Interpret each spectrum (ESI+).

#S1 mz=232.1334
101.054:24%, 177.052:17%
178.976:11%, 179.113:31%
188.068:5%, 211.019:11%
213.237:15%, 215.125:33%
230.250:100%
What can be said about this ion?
Best ion formula, uncertain: C14H18NO2+. Eluted at 304 s.

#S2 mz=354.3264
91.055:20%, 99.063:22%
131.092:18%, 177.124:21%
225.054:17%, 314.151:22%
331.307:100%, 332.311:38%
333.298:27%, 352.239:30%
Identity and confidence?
Low-mass fragments fit 91.055 C7H7+. Eluted at 401 s.

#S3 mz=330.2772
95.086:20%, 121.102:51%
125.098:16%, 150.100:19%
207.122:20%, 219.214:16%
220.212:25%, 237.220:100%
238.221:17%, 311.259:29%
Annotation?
Low-mass fragments fit 121.102 C9H13+, 95.086 C7H11+. Ranked ion formulas (unconfirmed): C22H36NO+ 0.77. Eluted at 402 s.

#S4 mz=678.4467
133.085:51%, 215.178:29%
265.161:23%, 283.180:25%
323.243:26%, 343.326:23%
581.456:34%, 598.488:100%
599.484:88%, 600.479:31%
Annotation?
Precursor loses SO3 to 598.488. Best ion formula, uncertain: C31H68NO12S+. Another ion of the same compound would help confirm this. Eluted at 439 s.

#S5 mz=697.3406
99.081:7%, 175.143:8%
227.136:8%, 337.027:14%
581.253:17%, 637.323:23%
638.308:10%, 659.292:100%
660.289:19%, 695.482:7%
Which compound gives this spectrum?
Precursor loses C2H4O2 to 637.323. Low-mass fragments fit 99.081 C6H11O+. Eluted at 444 s.

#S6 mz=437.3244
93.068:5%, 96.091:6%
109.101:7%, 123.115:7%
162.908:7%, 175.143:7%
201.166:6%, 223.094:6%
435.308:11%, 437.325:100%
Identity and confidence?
Low-mass fragments fit 109.101 C8H13+. Eluted at 479 s.

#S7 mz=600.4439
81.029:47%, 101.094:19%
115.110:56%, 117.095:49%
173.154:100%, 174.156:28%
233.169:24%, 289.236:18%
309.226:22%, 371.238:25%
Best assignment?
Low-mass fragments fit 173.154 C10H21O2+. Eluted at 507 s.

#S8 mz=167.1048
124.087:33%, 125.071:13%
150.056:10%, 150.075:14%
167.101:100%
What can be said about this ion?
Best ion formula, uncertain: C6H11N6+. Eluted at 522 s.

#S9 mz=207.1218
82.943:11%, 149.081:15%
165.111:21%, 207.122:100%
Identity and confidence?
Precursor loses C2H2O to 165.111. Best ion formula, uncertain: C8H16N4NaO+. Another ion of the same compound would help confirm this. Eluted at 588 s.

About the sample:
Species: Homo sapiens
MS platform: maXis
Study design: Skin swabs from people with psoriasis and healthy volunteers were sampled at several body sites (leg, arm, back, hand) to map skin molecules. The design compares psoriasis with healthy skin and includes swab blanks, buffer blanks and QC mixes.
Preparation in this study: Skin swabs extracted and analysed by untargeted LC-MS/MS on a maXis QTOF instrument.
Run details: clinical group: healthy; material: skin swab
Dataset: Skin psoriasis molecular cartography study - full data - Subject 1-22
Keywords: Skin, Psoriasis
